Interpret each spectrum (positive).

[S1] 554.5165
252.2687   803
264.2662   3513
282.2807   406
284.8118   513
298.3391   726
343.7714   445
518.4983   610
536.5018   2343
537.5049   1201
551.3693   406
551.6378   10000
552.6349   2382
The ion is C34H68NO4+. This scan alone may not settle the call. Some main peaks are unassigned, so the spectrum may be mixed. Elutes at 9.1 min.

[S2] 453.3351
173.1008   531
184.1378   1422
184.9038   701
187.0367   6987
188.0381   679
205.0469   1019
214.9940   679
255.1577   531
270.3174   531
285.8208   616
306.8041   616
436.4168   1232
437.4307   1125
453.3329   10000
Ion formula probably C30H45O3+. This scan alone may not settle the call. Some main peaks are unassigned, so the spectrum may be mixed. Elutes at 9.1 min.

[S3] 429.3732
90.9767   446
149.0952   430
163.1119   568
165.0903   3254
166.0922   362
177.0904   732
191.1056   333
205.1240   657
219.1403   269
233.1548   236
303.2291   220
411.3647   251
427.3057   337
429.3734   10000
The ion is C29H49O2+. This scan alone may not settle the call. Elutes at 9.1 min.

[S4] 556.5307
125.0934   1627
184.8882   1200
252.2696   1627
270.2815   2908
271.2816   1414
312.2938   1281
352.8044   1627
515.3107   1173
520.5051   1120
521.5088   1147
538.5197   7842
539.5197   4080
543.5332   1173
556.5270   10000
The ion is C34H70NO4+. Elutes at 9.2 min.

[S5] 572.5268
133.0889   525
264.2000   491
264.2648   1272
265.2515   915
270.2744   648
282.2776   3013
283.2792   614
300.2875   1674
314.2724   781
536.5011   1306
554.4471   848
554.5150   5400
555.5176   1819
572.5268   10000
Ion C34H70NO5+, likely [M+H]+ of C34H69NO5; structure open. This scan alone may not settle the call. Elutes at 9.1 min.

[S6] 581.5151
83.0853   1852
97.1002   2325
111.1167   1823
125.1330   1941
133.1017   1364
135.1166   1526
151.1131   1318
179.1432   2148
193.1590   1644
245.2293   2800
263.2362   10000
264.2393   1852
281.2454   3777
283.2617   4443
Tentatively 12-[(Z,12R)-12-hydroxyoctadec-9-enoyl]oxyoctadecanoic acid, CCCCCCC(O)CC=CCCCCCCCC(=O)OC(CCCCCC)CCCCCCCCCCC(=O)O or a related isomer (C36H68O5, [M+H]+). Class: Fatty Acyls. Elutes at 9.1 min.
Chance of each structure for C36H68O5 [M+H]+: 0.24 12-[(Z,12R)-12-hydroxyoctadec-9-enoyl]oxyoctadecanoic acid, CCCCCCC(O)CC=CCCCCCCCC(=O)OC(CCCCCC)CCCCCCCCCCC(=O)O; 0.76 something else

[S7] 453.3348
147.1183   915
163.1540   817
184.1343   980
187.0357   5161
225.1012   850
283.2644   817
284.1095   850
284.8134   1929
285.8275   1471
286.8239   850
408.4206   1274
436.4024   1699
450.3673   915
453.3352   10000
Ion formula probably C30H45O3+. This scan alone may not settle the call. Some main peaks are unassigned, so the spectrum may be mixed. Elutes at 9.1 min.

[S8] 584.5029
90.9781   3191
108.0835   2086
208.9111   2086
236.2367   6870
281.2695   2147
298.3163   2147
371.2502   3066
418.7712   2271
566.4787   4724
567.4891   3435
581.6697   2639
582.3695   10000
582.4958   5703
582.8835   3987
Ion formula probably C38H66NO3+. This scan alone may not settle the call. Some main peaks are unassigned, so the spectrum may be mixed. Elutes at 9.0 min.

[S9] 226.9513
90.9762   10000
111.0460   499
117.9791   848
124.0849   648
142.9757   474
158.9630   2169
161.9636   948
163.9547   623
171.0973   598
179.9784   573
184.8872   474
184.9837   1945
Likely inorganic or metal-containing ion. Elutes at 9.0 min.

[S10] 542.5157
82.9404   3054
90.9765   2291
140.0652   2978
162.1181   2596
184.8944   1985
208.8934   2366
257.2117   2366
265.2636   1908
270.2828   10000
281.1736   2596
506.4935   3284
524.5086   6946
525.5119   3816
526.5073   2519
Ion formula probably C33H68NO4+. Elutes at 9.0 min.

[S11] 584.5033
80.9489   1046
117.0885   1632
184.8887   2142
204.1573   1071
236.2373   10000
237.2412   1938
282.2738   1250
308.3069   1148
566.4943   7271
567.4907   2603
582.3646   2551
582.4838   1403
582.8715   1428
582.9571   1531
Tentatively the lipid Cer 38:6;O2 (C38H65NO3, [M+H]+). Some main peaks are unassigned, so the spectrum may be mixed. Elutes at 9.0 min.

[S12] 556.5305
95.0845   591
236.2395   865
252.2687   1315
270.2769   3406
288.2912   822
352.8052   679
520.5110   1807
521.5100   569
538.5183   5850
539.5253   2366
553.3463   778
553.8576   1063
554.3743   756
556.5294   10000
Ion C34H70NO4+, likely [M+H]+ of C34H69NO4; structure open. Class: Sphingolipids. Elutes at 9.2 min.

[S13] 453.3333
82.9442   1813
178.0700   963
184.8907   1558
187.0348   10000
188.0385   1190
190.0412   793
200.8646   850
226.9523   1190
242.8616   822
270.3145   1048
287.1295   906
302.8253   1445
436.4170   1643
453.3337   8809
Ion formula probably C28H46NaO3+. This scan alone may not settle the call. Elutes at 9.1 min.

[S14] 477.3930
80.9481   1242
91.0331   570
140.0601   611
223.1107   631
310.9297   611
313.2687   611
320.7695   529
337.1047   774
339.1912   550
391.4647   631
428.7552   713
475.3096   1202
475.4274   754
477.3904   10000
The ion is C28H54NaO4+. This ion alone may not settle the call. Elutes at 9.0 min.

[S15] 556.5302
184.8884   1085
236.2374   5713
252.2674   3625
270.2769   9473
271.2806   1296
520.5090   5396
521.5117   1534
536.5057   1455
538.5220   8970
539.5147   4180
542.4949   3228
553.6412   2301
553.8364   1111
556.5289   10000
Peaks explained: 520.5090 C34H66NO2+, 252.2674 C17H34N+, 236.2374 C16H30N+. Ion formula probably C34H70NO4+. Elutes at 9.1 min.

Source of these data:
Species: Homo sapiens
Acquired on: impact
Run details: method: C18 reverse phase, ESI positive, Maxis Impact HD; clinical group: healthy; time: day 0; material: feces; extract: ethanol-water (9:1)
Dataset: Malawi Legume Study
